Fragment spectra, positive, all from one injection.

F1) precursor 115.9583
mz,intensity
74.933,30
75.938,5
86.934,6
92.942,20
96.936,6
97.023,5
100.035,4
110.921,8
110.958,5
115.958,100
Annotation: Likely inorganic or metal-containing ion. This scan alone may not settle the call. Eluted at 6.6 min.

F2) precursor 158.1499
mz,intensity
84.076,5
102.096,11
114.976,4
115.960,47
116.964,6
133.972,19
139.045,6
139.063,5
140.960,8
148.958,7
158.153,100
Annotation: Likely inorganic or metal-containing ion. This scan alone may not settle the call. Eluted at 6.8 min.

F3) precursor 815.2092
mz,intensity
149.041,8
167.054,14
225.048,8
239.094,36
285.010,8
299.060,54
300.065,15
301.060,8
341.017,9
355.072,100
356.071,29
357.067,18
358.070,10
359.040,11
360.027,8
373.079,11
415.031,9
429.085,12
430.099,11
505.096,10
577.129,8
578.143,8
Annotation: Likely siloxane background ion. Eluted at 6.8 min.

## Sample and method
Mass spectrometer: maXis
Run type: blank
Data set: DrugMetabolism
